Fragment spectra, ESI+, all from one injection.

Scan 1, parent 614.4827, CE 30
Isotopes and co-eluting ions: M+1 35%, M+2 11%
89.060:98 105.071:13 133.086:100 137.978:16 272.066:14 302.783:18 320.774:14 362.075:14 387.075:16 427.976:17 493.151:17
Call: Best ion formula, uncertain: C31H68NO10+. (p = 0.69). Retention time: 6.5 min.
Possible structures for C31H64O10 [M+NH4]+ (probability): CCCCCCCCCCCCCOCCOCCOCCOCCOCCOCCOCCOCCOCCO 16%; none of these 84%
Assigned peaks: m/z 89.060 C4H9O2+; m/z 105.071 C8H9+; m/z 133.086 C6H13O3+

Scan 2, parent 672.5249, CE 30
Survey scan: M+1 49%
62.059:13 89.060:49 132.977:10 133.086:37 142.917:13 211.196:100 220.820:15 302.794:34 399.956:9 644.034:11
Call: Best ion formula, uncertain: C34H74NO11+. Much of the strong signal is not assigned to this ion. Retention time: 6.4 min.

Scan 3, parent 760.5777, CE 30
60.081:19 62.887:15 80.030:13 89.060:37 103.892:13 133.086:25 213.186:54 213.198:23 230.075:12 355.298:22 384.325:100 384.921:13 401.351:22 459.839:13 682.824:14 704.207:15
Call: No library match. No confident formula. The spectrum may be mixed. Retention time: 6.6 min.

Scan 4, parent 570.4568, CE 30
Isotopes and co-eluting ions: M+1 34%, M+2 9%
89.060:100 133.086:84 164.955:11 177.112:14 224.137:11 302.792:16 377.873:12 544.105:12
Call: Best ion formula, uncertain: C29H64NO9+. The call may need more than this one scan. (p = 0.75). Retention time: 6.5 min.
Assigned peaks: m/z 89.060 C4H9O2+; m/z 133.086 C6H13O3+; m/z 177.112 C8H17O4+

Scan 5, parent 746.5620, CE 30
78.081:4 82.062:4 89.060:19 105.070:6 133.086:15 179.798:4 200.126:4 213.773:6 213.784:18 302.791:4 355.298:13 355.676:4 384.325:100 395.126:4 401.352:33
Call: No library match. No confident formula. The spectrum may be mixed. Retention time: 6.5 min.

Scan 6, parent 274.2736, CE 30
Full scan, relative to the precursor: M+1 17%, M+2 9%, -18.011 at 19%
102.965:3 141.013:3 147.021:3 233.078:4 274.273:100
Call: Best ion formula, uncertain: C16H36NO2+. A better scan would help confirm this. Retention time: 6.6 min.

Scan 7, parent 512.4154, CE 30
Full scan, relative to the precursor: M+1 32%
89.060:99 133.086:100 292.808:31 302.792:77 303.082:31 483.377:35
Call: Best ion formula, uncertain: C26H58NO8+. (p = 0.69). Retention time: 6.5 min.
Possible structures for C26H54O8 [M+NH4]+ (probability): Dodecylheptaglycol, CCCCCCCCCCCCOCCOCCOCCOCCOCCOCCOCCO 30%; CCCCCCOCCOCCOCCOCCOCCOCCOCCOCCCCCC 7%; CCCCCCCOCCOCCOCCOCCOCCOCCOCCOCCCCC 5%; none of these 58%
Assigned peaks: m/z 89.060 C4H9O2+; m/z 133.086 C6H13O3+

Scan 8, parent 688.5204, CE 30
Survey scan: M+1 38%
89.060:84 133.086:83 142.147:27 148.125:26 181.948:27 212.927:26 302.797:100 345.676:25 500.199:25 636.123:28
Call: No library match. No confident formula. Retention time: 6.5 min.

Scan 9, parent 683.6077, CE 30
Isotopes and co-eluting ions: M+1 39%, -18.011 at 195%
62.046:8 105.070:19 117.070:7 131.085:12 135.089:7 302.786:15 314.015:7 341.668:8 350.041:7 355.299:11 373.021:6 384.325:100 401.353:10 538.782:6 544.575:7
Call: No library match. Candidate ion formulas, none certain: C42H84O4P+, score 0.10. Retention time: 6.5 min.

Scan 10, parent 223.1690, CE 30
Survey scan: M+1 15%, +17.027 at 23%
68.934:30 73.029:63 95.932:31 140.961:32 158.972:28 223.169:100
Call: Best ion formula, uncertain: C14H23O2+. Retention time: 6.5 min.

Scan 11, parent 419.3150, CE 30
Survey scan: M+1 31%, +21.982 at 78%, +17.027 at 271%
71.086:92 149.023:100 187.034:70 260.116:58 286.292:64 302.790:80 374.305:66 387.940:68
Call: Tentatively Diisononyl phthalate, CC(C)CCCCCCOC(=O)c1ccccc1C(=O)OCCCCCCC(C)C or a related isomer (C26H42O4, [M+H]+). Much of the strong signal is not assigned to this ion. Retention time: 6.5 min.

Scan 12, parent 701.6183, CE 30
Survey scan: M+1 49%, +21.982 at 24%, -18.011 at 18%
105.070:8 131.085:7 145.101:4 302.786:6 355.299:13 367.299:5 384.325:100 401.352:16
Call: Best ion formula, uncertain: C44H81N2O4+. Class: Fatty Acyls. (p = 0.67). Retention time: 6.5 min.
Possible structures for C44H80N2O4 [M+H]+ (probability): CCCCCCC(O)CCCCCCCCCCC(=O)NCc1cccc(CNC(=O)CCCCCCCCCCC(O)CCCCCC)c1 32%; none of these 68%
Assigned peaks: m/z 105.070 C8H9+; m/z 131.085 C10H11+; m/z 145.101 C11H13+

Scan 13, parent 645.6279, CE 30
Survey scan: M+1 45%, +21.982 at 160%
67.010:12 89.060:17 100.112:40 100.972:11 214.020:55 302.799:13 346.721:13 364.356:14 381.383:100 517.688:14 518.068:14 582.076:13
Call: Best ion formula, uncertain: C42H81N2O2+. Retention time: 6.5 min.

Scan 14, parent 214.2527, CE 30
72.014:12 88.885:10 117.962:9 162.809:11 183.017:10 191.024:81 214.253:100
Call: Best ion formula, uncertain: C14H32N+. The spectrum may be mixed. Retention time: 6.5 min.

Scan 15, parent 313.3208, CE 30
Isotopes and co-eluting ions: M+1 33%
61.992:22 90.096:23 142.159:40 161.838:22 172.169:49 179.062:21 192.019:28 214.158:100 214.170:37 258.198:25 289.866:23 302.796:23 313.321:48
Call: Best ion formula, uncertain: C19H41N2O+. The call may need more than this one scan. Much of the strong signal is not assigned to this ion. Retention time: 6.5 min.

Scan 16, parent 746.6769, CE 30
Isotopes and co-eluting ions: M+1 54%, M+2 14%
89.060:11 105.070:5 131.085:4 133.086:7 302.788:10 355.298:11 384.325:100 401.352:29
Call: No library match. Candidate ion formulas, none certain: C44H93NO5P+, score 0.28. Retention time: 6.5 min.

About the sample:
Acquired on: Thermo Q Exactive HF-X Orbitrap
Run type: pooled QC
Method: data-dependent MS2, positive mode
Sample: chromatography: Reversed phase; Thermo Accucore C30 (150 x 2.1mm,2.6um); material: Hep3B Cells
Dataset: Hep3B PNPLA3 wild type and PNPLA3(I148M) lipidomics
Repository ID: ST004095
